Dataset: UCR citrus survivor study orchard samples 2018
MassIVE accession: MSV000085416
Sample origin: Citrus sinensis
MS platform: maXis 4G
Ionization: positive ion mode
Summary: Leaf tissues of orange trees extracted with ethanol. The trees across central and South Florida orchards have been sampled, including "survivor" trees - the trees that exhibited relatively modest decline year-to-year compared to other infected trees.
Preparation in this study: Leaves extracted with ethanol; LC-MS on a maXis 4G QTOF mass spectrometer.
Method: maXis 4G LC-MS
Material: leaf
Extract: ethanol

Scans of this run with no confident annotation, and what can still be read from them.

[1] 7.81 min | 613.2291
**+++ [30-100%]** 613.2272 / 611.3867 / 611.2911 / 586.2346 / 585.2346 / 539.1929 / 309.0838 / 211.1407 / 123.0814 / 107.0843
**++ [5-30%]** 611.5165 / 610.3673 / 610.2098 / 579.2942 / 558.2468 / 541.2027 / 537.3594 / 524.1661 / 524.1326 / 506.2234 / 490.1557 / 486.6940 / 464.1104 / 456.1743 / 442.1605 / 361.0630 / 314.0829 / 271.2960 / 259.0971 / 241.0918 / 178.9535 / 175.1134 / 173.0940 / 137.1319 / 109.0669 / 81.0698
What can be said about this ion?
Losses from the precursor: CO to 585.2346. Low-mass fragments fit 137.1319 C10H17+, 81.0698 C6H9+.

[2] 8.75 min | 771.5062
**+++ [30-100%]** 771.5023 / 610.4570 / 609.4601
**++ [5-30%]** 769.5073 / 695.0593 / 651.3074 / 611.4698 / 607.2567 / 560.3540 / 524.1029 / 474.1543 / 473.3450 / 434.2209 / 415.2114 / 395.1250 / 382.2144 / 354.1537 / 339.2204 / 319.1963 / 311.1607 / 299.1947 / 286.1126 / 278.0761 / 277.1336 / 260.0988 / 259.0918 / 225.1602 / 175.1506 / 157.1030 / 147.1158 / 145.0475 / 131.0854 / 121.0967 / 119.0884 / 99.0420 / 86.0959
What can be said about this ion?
Low-mass fragments fit 131.0854 C10H11+, 121.0967 C4H13N2O2+, 86.0959 C5H12N+.

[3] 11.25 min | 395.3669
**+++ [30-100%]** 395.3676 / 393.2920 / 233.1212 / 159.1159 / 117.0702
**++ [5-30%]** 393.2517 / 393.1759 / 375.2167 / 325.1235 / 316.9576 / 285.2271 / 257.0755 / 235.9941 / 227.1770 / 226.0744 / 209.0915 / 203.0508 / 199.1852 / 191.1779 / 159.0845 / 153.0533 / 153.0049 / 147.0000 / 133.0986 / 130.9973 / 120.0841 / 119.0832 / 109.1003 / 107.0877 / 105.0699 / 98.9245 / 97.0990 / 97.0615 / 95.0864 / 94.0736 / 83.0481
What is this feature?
Best ion formula, uncertain: C29H47+. This scan alone may not settle the call. Much of the strong signal is not assigned to this ion.

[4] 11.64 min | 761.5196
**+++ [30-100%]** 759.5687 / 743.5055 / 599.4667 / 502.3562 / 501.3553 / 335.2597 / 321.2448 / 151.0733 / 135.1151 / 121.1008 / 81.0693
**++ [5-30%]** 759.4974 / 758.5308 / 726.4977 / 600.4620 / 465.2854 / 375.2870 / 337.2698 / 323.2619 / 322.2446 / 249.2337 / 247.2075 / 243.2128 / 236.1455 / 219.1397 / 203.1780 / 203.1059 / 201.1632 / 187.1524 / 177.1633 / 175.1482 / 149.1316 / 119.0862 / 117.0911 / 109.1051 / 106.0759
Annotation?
Best ion formula, uncertain: C44H73O10+.

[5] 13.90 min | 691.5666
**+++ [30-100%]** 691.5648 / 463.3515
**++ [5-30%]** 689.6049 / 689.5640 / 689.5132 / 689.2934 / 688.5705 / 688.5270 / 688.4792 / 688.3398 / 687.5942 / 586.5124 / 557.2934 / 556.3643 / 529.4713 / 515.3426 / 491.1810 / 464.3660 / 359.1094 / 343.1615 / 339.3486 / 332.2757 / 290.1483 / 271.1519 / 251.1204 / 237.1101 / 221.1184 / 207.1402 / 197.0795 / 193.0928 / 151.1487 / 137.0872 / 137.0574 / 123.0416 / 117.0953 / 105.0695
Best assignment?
Low-mass fragments fit 105.0695 C8H9+.

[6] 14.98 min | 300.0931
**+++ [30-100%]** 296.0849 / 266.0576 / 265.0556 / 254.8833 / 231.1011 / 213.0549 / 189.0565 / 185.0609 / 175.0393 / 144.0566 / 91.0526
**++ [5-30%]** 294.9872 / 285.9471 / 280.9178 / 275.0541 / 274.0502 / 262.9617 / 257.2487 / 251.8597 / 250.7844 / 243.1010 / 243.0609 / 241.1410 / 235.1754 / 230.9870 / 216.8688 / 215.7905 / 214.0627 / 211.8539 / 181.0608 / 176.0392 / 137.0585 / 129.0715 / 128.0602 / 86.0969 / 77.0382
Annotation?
Losses from the precursor: H2O + NH3 to 265.0556. Low-mass fragments fit 86.0969 C5H12N+, 77.0382 C6H5+.

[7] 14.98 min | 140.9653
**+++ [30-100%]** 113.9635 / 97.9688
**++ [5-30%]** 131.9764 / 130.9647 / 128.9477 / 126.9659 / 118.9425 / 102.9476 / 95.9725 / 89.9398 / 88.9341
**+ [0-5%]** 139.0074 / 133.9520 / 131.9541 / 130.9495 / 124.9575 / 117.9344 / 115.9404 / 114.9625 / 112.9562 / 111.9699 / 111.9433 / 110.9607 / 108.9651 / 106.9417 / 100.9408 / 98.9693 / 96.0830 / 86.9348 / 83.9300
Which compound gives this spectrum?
Likely inorganic or metal-containing ion. (p = 0.65)

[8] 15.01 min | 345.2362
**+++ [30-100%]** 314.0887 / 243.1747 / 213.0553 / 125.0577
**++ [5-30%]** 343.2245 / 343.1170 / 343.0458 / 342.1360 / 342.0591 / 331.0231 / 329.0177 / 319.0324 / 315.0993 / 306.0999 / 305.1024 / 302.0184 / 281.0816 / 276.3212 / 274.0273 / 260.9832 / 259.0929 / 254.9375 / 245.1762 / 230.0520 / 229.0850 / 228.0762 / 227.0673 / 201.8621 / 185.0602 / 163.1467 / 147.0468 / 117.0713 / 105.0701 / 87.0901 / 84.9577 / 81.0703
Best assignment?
Low-mass fragments fit 105.0701 C8H9+, 81.0703 C6H9+.
